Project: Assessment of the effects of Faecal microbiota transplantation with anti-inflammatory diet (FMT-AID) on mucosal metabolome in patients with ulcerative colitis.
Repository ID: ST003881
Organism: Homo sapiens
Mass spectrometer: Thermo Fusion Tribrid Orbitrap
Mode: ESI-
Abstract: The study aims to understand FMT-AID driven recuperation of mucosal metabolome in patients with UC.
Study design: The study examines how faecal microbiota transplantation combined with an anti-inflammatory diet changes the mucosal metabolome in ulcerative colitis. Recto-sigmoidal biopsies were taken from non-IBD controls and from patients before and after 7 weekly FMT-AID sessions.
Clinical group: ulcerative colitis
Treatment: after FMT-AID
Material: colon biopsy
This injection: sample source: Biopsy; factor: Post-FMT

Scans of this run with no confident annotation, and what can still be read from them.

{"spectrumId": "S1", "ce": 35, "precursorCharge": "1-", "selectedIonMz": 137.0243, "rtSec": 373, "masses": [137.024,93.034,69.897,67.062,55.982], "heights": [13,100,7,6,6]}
Losses from the precursor: CO2 to 93.034. Ion C7H5O3-, likely [M-H]- of C7H6O3; structure open. Confidence 0.78.
Structure candidates for C7H6O3 [M-H]-, most likely first: Salicylic acid, O=C(O)c1ccccc1O: 0.34 | none of these: 0.66

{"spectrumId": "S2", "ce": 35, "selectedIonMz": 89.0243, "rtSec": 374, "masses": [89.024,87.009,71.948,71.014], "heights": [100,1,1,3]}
Losses from the precursor: H2O to 71.014. Ion formula probably C3H5O3-. Confidence 0.68.
Structure candidates for C3H6O3 [M-H]-, most likely first: 1,1-dihydroxypropan-2-one, CC(=O)C(O)O: 0.07 | Dihydroxyacetone, O=C(CO)CO: 0.04 | Lactic acid, CC(O)C(=O)O: 0.04 | none of these: 0.85

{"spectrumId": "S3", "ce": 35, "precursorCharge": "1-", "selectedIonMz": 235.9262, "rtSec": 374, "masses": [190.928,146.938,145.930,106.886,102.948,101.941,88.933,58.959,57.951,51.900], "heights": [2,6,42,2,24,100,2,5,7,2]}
Reads as inorganic or metal-containing ion. Confidence 0.80.

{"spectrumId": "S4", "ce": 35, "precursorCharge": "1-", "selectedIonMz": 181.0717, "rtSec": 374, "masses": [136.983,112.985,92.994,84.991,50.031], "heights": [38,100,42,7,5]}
Ion formula probably C6H13O6-. Much of the strong signal is not assigned to this ion.

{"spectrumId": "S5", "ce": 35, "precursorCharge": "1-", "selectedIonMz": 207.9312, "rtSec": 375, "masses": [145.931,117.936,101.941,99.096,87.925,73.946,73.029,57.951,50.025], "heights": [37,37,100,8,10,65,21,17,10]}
Reads as inorganic or metal-containing ion. Confidence 0.80.

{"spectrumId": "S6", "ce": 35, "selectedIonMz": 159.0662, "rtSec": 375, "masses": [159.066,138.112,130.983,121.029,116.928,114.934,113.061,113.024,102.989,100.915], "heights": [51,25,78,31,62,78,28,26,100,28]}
Losses from the precursor: CH2O2 to 113.061, C2H6O to 113.024. Composition C7H11O4-; not identified further. A better scan would help confirm this. Much of the strong signal is not assigned to this ion.

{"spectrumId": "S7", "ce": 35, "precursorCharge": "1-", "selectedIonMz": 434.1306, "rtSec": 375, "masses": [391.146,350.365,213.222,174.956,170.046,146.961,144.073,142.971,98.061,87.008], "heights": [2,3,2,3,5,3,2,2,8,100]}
Ion formula probably C17H24NO12-. Confidence 0.72.
Structure candidates for C17H25NO12 [M-H]-, most likely first: CC(=O)NC1C(O)CC(O)(C(=O)O)OC1C(OC(C)=O)C(COC(C)=O)OC(C)=O: 0.33 | none of these: 0.67

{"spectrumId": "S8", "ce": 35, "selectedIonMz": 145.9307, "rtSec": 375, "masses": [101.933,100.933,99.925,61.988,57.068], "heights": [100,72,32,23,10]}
Reads as inorganic or metal-containing ion. Confidence 0.80.

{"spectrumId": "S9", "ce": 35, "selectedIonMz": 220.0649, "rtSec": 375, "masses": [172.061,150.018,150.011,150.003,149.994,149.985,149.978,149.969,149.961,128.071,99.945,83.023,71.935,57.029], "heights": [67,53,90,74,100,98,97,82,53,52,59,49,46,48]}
Losses from the precursor: CH4S to 172.061. Composition C8H14NO4S-; not identified further. A better scan would help confirm this. Much of the strong signal is not assigned to this ion.

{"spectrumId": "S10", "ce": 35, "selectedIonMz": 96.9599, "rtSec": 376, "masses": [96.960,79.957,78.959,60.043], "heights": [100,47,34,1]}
Reads as inorganic or metal-containing ion. Confidence 0.65.

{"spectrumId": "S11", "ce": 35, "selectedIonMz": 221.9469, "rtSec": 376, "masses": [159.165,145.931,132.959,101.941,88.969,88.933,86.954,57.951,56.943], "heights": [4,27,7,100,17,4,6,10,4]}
Reads as inorganic or metal-containing ion. Confidence 0.80.

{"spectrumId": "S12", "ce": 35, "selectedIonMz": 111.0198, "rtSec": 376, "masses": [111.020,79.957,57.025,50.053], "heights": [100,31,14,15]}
Ion formula probably C4H3N2O2-. A better scan would help confirm this.

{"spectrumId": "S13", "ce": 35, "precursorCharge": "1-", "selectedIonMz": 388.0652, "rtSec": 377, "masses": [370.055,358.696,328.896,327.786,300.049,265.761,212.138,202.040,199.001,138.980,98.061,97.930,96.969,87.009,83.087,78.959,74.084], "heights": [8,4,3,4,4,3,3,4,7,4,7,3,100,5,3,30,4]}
Assigned ions: 199.001 C4H8O7P-, 98.061 C5H8NO-, 96.969 H2O4P-, 78.959 O3P-. [M-H]- of C11H20NO12P; best candidate, uncertain: 5-N-Acetyl-9-O-phospho-neuraminic acid, CC(=O)NC1C(O)CC(O)(C(=O)O)OC1C(O)C(O)COP(=O)(O)O. Class: Organooxygen compounds. Confidence 0.69.
Structure candidates for C11H20NO12P [M-H]-, most likely first: 5-N-Acetyl-9-O-phospho-neuraminic acid, CC(=O)NC1C(O)CC(O)(C(=O)O)OC1C(O)C(O)COP(=O)(O)O: 0.69 | CC(=O)NC(C(O)CC(=O)C(=O)O)C(O)C(O)C(O)COP(=O)(O)O: 0.14 | none of these: 0.17

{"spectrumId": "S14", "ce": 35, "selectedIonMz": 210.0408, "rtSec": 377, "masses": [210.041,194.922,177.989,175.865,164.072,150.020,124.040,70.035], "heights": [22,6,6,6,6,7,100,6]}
Losses from the precursor: C3H2O3 to 124.040. Fragments: 150.020 C7H4NO3-, 124.040 C6H6NO2-. Ion C9H8NO5-, likely [M-H]- of C9H9NO5; structure open. Confidence 0.76.

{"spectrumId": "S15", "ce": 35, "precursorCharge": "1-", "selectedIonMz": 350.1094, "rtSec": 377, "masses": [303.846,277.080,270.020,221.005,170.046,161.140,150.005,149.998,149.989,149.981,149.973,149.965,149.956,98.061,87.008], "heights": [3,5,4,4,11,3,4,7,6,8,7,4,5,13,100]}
Losses from the precursor: C6H12O6 to 170.046. Ion C13H20NO10-, likely [M-H]- of C13H21NO10; structure open. Class: Organooxygen compounds. A better scan would help confirm this. Confidence 0.86.
Structure candidates for C13H21NO10 [M-H]-, most likely first: N-Acetyl-9-O-acetylneuraminic acid, CC(=O)NC1C(O)CC(O)(C(=O)O)OC1C(O)C(O)COC(C)=O: 0.35 | 7-O-Acetyl-N-acetylneuraminic acid, CC(=O)NC1C(O)CC(O)(C(=O)O)OC1C(OC(C)=O)C(O)CO: 0.10 | CC(=O)NC1C(OC(C)=O)CC(O)(C(=O)O)OC1C(O)C(O)CO: 0.06 | none of these: 0.49

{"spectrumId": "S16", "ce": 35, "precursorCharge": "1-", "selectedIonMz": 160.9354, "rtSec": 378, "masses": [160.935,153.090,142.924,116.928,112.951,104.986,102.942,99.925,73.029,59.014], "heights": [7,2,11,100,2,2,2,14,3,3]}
Reads as inorganic or metal-containing ion. Confidence 0.80.

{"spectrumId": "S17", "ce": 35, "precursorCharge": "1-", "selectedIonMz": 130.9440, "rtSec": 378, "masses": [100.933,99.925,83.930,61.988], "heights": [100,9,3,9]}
Reads as inorganic or metal-containing ion. Confidence 0.80.

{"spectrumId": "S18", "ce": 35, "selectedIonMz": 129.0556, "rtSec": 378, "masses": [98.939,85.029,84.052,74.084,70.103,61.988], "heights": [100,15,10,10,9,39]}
Ion formula probably C6H9O3-. A better scan would help confirm this. Much of the strong signal is not assigned to this ion.

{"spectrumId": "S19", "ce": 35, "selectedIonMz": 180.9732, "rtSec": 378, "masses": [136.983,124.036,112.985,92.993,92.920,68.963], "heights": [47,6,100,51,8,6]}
Losses from the precursor: CO2 to 136.983. [M-H+HCOONa]- of C2HF3O2; best candidate, uncertain: Trifluoroacetic acid, O=C(O)C(F)(F)F. Another ion of the same compound would help confirm this. Confidence 0.69. The spectrum may be mixed.
